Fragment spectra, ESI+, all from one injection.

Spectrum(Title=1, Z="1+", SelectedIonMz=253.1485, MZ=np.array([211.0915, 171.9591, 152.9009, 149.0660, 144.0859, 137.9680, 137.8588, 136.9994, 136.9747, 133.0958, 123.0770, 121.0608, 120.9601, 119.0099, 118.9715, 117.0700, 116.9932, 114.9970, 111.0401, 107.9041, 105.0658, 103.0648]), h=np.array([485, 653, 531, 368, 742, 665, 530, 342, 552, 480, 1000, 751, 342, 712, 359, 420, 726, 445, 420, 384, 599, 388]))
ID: Fragments with one fitting formula: 117.0700 C9H9+. Retention 6.6 min.

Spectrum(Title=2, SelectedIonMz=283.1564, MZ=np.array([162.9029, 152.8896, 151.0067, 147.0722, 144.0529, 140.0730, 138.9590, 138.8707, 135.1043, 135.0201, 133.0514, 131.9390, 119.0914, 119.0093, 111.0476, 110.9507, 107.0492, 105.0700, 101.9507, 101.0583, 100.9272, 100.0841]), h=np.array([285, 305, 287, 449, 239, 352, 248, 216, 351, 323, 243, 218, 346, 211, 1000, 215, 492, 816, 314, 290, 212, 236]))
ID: Fragments with one fitting formula: 133.0514 C6H5N4+, 107.0492 C7H7O+, 105.0700 C8H9+. Retention 7.7 min.

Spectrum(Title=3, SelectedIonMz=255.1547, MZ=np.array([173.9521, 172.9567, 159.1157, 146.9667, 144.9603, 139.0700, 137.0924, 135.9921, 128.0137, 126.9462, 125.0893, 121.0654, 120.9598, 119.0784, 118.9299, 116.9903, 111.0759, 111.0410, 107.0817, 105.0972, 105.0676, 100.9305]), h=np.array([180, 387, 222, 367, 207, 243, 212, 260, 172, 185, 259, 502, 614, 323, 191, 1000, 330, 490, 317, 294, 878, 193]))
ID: Fragments with one fitting formula: 107.0817 C3H11N2O2+. Retention 7.7 min.

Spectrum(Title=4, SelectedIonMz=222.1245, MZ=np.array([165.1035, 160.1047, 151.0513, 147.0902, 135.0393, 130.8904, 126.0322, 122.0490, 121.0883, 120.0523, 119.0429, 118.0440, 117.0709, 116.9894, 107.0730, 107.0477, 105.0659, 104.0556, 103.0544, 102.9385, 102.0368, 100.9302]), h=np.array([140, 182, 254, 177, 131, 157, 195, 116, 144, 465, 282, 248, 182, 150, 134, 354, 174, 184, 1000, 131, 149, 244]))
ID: Fragments with one fitting formula: 103.0544 C8H7+. Retention 7.4 min.

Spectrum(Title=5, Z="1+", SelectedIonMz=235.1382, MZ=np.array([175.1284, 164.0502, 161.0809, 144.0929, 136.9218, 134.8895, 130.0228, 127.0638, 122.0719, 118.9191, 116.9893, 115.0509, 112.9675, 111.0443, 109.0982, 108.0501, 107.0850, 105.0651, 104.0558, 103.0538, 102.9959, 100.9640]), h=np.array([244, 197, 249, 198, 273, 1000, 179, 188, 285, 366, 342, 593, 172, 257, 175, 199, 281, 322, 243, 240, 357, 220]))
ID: Unknown. Retention 7.5 min.

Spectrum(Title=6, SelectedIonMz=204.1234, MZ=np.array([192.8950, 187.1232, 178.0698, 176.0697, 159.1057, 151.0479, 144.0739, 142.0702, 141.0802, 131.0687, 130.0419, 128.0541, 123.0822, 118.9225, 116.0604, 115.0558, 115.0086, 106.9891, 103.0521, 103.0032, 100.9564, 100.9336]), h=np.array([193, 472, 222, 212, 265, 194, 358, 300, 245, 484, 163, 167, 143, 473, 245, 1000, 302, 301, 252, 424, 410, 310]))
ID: Best ion formula, uncertain: C9H18NO4+. The call may need more than this one scan. Much of the strong signal is not assigned to this ion. Retention 7.3 min.

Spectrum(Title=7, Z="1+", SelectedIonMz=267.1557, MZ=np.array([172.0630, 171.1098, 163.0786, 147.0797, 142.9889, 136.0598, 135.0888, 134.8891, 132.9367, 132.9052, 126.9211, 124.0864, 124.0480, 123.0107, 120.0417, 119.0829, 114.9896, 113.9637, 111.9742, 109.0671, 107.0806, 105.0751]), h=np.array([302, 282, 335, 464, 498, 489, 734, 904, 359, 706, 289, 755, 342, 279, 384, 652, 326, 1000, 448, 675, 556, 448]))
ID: Not annotated. Retention 7.8 min.

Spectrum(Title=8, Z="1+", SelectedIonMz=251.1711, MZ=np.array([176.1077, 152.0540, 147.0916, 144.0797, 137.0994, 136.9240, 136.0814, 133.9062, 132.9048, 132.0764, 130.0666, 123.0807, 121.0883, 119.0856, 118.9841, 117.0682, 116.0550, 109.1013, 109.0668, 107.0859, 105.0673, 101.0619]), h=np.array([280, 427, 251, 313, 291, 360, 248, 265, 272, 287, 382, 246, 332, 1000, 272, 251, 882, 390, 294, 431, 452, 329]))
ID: Unassigned. Retention 6.9 min.

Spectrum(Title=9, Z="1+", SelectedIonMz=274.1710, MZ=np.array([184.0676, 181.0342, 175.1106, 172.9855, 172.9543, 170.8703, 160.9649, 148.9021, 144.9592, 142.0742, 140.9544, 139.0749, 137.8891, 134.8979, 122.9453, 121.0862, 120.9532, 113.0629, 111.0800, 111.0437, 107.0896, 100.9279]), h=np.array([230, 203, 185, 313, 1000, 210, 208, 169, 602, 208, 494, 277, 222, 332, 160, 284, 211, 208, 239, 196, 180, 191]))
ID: Unassigned. Retention 6.7 min.

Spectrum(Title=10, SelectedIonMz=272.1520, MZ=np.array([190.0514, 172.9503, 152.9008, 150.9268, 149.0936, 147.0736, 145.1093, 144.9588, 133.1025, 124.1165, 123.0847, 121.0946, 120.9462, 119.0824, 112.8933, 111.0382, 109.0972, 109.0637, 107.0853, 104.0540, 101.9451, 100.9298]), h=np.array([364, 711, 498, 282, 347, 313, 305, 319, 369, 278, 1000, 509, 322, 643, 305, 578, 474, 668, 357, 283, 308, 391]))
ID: Fragments with one fitting formula: 107.0853 C8H11+. Retention 8.0 min.

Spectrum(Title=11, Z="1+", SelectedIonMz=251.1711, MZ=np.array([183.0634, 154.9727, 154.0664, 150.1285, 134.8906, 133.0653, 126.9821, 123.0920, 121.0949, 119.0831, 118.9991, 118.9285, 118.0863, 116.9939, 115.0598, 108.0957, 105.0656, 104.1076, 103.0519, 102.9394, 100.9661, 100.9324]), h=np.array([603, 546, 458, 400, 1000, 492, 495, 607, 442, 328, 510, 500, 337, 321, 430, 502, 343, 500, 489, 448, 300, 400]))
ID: Fragments with one fitting formula: 118.0863 C5H12NO2+, 105.0656 C3H9N2O2+. Retention 7.9 min.

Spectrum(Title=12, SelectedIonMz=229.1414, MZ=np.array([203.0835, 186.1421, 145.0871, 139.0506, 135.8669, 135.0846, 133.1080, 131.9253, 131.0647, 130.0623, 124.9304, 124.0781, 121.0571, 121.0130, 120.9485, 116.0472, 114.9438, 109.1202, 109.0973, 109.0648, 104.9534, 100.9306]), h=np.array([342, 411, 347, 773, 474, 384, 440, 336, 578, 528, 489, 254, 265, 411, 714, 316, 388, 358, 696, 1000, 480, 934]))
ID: Not annotated. Retention 7.1 min.

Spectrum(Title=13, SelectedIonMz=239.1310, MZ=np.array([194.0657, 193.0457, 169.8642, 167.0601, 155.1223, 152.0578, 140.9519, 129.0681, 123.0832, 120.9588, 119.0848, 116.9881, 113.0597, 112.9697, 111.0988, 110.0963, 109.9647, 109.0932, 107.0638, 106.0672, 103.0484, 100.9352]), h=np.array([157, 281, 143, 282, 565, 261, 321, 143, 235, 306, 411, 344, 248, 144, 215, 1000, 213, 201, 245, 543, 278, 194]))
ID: Fragments with one fitting formula: 110.0963 C7H12N+. Retention 7.1 min.

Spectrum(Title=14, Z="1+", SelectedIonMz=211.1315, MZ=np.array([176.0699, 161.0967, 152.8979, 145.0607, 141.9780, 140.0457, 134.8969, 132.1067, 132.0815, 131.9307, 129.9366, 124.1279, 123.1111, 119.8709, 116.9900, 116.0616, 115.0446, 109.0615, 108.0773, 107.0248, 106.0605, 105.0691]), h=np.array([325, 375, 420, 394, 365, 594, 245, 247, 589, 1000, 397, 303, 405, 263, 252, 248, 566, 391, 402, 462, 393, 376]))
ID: Fragments with one fitting formula: 140.0457 C5H6N3O2+. Retention 6.9 min.

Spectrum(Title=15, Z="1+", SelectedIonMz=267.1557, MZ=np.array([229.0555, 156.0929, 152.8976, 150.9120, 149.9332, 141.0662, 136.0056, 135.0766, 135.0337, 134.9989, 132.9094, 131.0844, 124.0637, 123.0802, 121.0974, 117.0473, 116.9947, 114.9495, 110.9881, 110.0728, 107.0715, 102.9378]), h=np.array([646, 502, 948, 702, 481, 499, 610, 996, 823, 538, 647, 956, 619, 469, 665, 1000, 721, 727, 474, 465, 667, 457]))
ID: Precursor loses C6H10O4 to 121.0974. Fragments with one fitting formula: 121.0974 C4H13N2O2+. Retention 7.3 min.

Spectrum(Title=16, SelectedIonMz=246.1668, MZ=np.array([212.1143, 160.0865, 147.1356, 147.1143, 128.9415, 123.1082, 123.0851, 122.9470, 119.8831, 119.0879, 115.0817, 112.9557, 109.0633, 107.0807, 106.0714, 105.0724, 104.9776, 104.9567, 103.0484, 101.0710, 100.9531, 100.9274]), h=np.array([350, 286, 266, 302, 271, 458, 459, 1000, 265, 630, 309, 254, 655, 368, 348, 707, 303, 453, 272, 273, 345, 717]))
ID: Not annotated. Retention 7.5 min.

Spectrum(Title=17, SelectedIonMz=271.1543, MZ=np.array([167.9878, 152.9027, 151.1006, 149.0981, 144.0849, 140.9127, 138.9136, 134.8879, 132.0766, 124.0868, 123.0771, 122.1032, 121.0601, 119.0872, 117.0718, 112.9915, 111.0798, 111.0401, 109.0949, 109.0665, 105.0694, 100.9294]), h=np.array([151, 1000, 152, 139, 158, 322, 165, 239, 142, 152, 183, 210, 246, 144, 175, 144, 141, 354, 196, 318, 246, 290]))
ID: Fragments with one fitting formula: 124.0868 C6H10N3+. Retention 6.9 min.

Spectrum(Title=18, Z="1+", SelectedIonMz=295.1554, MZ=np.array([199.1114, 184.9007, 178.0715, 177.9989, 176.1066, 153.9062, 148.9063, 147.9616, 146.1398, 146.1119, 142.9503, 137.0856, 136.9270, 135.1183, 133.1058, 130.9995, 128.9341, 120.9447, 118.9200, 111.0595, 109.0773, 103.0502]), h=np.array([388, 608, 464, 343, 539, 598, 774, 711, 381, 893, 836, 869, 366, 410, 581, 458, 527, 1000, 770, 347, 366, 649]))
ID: Fragments with one fitting formula: 146.1398 C5H16N5+. Retention 7.7 min.

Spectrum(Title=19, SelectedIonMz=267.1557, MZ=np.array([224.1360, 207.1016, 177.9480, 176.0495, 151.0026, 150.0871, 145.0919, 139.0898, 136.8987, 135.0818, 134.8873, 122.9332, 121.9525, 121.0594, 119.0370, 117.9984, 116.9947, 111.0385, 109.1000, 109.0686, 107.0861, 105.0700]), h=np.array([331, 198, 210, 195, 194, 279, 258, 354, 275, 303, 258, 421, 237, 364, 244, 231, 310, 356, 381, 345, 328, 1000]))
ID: Unknown. Retention 6.7 min.

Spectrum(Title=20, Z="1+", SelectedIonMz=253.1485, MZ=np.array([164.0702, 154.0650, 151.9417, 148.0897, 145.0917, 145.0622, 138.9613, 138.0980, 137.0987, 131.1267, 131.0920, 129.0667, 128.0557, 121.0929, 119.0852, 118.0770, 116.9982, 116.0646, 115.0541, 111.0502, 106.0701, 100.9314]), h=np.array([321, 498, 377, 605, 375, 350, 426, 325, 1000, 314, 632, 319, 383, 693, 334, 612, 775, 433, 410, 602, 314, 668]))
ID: Unassigned. Retention 7.6 min.

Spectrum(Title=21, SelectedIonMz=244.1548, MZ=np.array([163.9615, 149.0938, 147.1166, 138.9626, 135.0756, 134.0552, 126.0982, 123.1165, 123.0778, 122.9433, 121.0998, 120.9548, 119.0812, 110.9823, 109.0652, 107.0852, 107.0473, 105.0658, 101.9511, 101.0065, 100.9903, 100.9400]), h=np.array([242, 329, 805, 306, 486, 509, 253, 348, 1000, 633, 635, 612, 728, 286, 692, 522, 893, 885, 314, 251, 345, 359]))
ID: Fragments with one fitting formula: 123.1165 C9H15+, 109.0652 C7H9O+, 107.0852 C8H11+. Retention 7.6 min.

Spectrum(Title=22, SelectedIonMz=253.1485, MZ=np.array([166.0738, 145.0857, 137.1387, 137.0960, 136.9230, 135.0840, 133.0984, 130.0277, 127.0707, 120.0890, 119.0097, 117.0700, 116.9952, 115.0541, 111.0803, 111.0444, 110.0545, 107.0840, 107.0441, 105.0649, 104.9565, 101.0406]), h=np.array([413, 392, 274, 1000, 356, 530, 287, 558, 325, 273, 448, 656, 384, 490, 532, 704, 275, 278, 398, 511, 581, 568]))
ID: Fragments with one fitting formula: 117.0700 C9H9+. Retention 7.2 min.

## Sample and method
Listed for the study as a whole: rat, mouse
Mass spectrometer: 6530 QTOF/MS
Preparation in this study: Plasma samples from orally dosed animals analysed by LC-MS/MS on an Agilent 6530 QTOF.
Time: 4 h
Material: plasma
Project: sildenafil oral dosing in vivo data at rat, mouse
